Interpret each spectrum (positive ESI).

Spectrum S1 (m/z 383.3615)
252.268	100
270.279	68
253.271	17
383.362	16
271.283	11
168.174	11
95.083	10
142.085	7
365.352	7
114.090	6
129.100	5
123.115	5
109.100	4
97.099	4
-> Formula candidates: C23H47N2O2+ (74% of fragment height). Top candidate: [M+H]+ of C23H46N2O2. Under C23H47N2O2+: fragments: 365.352 C23H45N2O+, 270.279 C17H36NO+, 252.268 C17H34N+, 168.174 C11H22N+, 142.085 C7H12NO2+, 123.115 C9H15+, 114.090 C6H12NO+, 109.100 C8H13+. Elutes at 624 s.

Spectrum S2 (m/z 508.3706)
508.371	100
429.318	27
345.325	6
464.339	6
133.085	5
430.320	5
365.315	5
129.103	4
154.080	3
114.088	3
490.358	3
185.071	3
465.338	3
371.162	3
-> Precursor loses H2O to 490.358. Formula candidates: C28H50N3O5+ (76% of fragment height); C26H51N3NaO5+ (80% of fragment height). Elutes at 622 s.

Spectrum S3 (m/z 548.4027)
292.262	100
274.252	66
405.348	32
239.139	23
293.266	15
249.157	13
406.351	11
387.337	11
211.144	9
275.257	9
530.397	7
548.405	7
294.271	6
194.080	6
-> Formula candidates: C29H59NO6P+ (94% of fragment height); C31H54N3O5+ (90% of fragment height). Elutes at 646 s.

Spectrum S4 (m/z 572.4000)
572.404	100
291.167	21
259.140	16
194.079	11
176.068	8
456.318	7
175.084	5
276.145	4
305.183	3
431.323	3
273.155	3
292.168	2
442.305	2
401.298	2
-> No annotation. Elutes at 779 s.

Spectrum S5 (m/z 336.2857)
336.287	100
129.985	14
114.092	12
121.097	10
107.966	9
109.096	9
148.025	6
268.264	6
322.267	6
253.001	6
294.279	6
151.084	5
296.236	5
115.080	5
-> Composition C19H39NNaO2+; not identified further. This ion alone may not settle the call. Elutes at 729 s.

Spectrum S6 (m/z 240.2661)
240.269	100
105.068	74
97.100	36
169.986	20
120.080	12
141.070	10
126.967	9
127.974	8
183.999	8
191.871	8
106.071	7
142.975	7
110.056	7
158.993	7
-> Small ions: 97.100 C7H13+. Formula candidates: C16H34N+ (28% of fragment height). Elutes at 686 s.

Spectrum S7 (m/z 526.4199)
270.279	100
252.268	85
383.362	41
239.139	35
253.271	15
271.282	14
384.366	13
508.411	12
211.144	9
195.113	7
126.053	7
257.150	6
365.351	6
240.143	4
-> Precursor loses H2O to 508.411. Formula candidates: C29H56N3O5+ (95% of fragment height). Elutes at 679 s.

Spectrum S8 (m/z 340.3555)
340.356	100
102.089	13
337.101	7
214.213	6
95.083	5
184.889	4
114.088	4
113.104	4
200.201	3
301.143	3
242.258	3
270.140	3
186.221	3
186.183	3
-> Best ion formula, uncertain: C22H46NO+. Elutes at 904 s.

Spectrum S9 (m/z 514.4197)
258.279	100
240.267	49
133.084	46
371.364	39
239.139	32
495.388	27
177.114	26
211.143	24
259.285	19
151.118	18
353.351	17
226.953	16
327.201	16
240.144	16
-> Formula candidates: C28H56N3O5+ (78% of fragment height). Elutes at 692 s.

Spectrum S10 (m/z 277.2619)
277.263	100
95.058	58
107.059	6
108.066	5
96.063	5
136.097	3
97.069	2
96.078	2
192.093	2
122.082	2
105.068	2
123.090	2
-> Formula candidates: C18H33N2+ (68% of fragment height). Elutes at 824 s.

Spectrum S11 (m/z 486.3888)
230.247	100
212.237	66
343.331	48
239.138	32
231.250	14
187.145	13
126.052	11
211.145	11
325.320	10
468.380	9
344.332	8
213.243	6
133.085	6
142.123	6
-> Small ions: 142.123 C8H16NO+. Formula candidates: C26H52N3O5+ (89% of fragment height). Elutes at 621 s.

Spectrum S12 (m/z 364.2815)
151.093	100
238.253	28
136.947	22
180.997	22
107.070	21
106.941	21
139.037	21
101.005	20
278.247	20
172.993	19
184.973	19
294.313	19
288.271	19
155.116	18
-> No confident match or formula. Elutes at 752 s.

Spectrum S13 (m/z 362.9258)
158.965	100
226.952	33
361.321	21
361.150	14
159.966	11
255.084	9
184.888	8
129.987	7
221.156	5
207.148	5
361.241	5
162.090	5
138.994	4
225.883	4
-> Reads as inorganic or metal-containing ion. This scan alone may not settle the call. Estimated probability 0.64. Elutes at 850 s.

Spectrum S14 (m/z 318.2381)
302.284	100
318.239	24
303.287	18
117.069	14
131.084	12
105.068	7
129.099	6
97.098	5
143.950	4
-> Composition C18H33NNaO2+; not identified further. This ion alone may not settle the call. Some main peaks are unassigned, so the spectrum may be mixed. Elutes at 613 s.

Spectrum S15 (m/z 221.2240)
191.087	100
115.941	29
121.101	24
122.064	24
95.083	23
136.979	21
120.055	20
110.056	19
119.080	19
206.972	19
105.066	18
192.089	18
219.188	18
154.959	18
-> Small ions: 121.101 C9H13+. Elutes at 650 s.

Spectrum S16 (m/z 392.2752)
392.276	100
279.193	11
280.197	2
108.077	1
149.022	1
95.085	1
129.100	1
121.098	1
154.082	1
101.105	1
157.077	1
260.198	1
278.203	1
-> C21H39NNaO4+; most likely C21H39NO4 as [M+Na]+. No structure assigned. Likely class: Carboxylic acids and derivatives. This ion alone may not settle the call. Estimated probability 0.75. Elutes at 641 s.
Peak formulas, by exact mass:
95.085 = C7H11+
108.077 = C5H11NNa+
154.082 = C6H13NNaO2+
260.198 = C15H27NNaO+
278.203 = C15H29NNaO2+
392.276 = precursor

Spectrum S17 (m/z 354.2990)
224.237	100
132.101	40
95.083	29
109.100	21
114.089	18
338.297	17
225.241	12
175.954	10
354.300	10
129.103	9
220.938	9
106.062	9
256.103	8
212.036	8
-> Best ion formula, uncertain: C21H40NO3+. Estimated probability 0.61. Elutes at 669 s.
Peak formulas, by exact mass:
106.062 = C7H8N+
109.100 = C8H13+
114.089 = C6H12NO+
132.101 = C6H14NO2+
224.237 = C15H30N+
354.300 = precursor

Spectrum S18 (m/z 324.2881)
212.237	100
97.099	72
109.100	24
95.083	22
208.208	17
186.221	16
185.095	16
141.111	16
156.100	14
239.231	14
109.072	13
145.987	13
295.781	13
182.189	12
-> Best ion formula, uncertain: C20H38NO2+. Estimated probability 0.86. Elutes at 752 s.
Peak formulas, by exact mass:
97.099 = C7H13+
109.100 = C8H13+
156.100 = C8H14NO2+
182.189 = C12H24N+
186.221 = C12H28N+
212.237 = C14H30N+

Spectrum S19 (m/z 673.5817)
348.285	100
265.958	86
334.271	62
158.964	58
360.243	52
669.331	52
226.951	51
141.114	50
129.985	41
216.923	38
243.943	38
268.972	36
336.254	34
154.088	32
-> Best ion formula, uncertain: C40H78N2NaO4+. This ion alone may not settle the call. Some main peaks are unassigned, so the spectrum may be mixed. Elutes at 706 s.

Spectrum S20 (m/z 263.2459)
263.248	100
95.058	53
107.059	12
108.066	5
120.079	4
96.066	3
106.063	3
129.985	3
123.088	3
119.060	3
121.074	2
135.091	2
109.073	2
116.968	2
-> C17H31N2+; most likely C17H30N2 as [M+H]+. No structure assigned. This scan alone may not settle the call. Estimated probability 0.74. Elutes at 800 s.
Peak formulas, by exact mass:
95.058 = C5H7N2+
106.063 = C7H8N+
107.059 = C6H7N2+
120.079 = C8H10N+
121.074 = C7H9N2+
135.091 = C8H11N2+
263.248 = precursor

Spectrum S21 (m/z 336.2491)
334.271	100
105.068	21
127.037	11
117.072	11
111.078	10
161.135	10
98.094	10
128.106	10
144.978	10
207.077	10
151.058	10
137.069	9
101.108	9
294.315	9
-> Composition C18H35NNaO3+; not identified further. This ion alone may not settle the call. Some main peaks are unassigned, so the spectrum may be mixed. Elutes at 686 s.

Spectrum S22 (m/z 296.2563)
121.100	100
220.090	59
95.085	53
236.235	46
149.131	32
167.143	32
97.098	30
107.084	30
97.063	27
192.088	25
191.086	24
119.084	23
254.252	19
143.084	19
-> Composition C18H34NO2+; not identified further. Elutes at 614 s.

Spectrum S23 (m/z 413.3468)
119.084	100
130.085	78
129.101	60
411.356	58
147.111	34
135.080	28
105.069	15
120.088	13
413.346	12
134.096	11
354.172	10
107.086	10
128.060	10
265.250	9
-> Tentatively C16:0 N-Acyl Arginine, CCCCCCCCCCCCCCCC(=O)NC(CCCN=C(N)N)C(=O)O or a related isomer (C22H44N4O3, [M+H]+). Likely class: Carboxylic acids and derivatives. This scan alone may not settle the call. Estimated probability 0.65. Elutes at 618 s.
Peak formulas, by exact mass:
105.069 = C8H9+
107.086 = C8H11+
119.084 = C9H11+
130.085 = C6H12NO2+
134.096 = C9H12N+
135.080 = C9H11O+
147.111 = C6H15N2O2+
265.250 = C18H33O+
413.346 = precursor
Possible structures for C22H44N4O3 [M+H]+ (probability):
C16:0 N-Acyl Arginine, CCCCCCCCCCCCCCCC(=O)NC(CCCN=C(N)N)C(=O)O: 0.65
none of these: 0.35

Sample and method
Organism or sample type: Xenorhabdus
MS platform: impact
Preparation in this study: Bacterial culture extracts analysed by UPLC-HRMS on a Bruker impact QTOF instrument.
Study: Xenorhabdus Photorhabdus GoetheUni
Repository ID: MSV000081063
